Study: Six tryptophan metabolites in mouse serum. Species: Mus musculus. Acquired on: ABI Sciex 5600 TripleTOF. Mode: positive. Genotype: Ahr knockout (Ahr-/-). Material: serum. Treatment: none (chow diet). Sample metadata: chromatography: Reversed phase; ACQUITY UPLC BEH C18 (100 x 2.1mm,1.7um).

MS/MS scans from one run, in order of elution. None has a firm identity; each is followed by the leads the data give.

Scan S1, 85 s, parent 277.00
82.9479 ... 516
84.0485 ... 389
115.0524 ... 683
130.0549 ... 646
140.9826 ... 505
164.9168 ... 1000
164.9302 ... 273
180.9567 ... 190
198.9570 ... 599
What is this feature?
Reads as inorganic or metal-containing ion. This scan alone may not settle the call.

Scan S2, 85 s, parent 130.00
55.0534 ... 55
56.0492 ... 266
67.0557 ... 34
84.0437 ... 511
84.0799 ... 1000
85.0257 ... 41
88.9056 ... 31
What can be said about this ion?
Reads as inorganic or metal-containing ion. This scan alone may not settle the call.

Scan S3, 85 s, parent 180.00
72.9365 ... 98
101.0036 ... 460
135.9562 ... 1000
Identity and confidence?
Reads as inorganic or metal-containing ion. This scan alone may not settle the call.

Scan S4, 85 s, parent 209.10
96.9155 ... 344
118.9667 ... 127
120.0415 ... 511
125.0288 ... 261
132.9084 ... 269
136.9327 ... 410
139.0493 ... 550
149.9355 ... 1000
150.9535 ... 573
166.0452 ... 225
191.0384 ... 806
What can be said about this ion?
Reads as inorganic or metal-containing ion. This scan alone may not settle the call.

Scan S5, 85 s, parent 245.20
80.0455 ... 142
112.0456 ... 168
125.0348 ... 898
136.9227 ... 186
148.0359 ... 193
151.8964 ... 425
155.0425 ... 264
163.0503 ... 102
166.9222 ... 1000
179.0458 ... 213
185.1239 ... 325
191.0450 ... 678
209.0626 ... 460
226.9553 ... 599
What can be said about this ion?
Reads as inorganic or metal-containing ion. This scan alone may not settle the call.

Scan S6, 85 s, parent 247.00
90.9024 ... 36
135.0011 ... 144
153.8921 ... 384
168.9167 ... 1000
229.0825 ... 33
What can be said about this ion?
Reads as inorganic or metal-containing ion.

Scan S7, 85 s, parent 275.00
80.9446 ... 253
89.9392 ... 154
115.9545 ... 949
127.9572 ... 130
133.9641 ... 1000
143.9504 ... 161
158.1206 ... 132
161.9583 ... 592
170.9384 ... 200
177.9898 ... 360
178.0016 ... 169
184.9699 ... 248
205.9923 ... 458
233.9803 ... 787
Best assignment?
Reads as inorganic or metal-containing ion.

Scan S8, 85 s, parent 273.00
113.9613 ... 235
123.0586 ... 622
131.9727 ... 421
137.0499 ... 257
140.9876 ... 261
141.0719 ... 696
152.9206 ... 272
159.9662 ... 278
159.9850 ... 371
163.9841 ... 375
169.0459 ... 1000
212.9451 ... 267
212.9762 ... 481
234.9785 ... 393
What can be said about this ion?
Reads as inorganic or metal-containing ion. This scan alone may not settle the call.
